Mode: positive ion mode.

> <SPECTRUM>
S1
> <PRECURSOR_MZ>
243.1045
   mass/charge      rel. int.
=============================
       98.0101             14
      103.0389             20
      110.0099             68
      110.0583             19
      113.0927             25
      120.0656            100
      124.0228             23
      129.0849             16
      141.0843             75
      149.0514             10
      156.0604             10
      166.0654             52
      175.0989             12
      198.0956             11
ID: Low-mass fragments fit 120.0656 C4H10NO3+, 103.0389 C4H7O3+. Elutes at 0.6 min.

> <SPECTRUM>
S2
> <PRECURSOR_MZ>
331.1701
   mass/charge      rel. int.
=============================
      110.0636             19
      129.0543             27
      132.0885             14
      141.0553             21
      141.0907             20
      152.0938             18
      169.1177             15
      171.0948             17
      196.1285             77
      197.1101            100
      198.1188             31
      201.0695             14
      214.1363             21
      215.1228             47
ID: Losses from the precursor: C6H10O5 to 169.1177. Elutes at 0.7 min.

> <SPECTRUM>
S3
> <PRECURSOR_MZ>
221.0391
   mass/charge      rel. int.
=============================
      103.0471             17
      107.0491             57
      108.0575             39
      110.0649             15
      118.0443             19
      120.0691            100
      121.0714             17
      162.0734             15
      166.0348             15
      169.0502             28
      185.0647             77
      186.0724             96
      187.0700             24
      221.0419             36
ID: No annotation. Elutes at 0.7 min.

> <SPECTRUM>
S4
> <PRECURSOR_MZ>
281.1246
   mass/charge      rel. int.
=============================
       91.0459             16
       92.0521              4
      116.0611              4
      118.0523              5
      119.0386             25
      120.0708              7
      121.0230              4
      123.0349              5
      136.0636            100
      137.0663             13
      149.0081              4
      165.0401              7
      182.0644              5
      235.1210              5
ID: Tentative formulas, best first: C12H17N4O4+, score 0.24. Elutes at 0.7 min.

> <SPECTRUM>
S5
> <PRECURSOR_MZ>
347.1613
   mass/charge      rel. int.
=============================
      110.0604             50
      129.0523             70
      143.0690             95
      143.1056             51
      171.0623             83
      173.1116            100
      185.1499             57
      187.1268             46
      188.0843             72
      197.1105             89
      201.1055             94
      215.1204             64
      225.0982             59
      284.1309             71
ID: Losses from the precursor: C5H8O4 to 215.1204. Low-mass fragments fit 110.0604 C6H8NO+. Elutes at 0.7 min.

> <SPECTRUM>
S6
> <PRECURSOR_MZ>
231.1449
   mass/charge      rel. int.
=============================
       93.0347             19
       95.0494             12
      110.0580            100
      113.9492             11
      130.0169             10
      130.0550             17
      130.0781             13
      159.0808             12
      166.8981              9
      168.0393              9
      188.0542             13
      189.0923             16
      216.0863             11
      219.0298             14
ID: Unknown. Elutes at 0.8 min.

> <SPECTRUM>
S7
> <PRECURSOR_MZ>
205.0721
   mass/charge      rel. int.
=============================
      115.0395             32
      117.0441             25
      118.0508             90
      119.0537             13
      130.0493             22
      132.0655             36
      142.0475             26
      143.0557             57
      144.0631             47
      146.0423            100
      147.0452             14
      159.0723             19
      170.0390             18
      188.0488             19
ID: Low-mass fragments fit 130.0493 C5H8NO3+, 117.0441 C7H5N2+. Elutes at 0.9 min.

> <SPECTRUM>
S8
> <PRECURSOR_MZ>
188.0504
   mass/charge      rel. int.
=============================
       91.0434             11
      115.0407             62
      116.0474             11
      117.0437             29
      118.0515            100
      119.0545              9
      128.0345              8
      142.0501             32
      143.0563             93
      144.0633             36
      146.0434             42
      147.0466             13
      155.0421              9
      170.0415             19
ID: Unassigned. Elutes at 0.9 min.

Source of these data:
Organism: Homo sapiens
Instrument: maXis
Preparation in this study: C18 reversed-phase LC-MS/MS, positive polarity, maXis instrument.
Method: C18 LC-MS/MS, positive mode, maXis
Material: stool
Clinical group: inflammatory bowel disease
Data set: IBD Biobank Stool Samples - C18-LC-MS/MS Positive Polarity
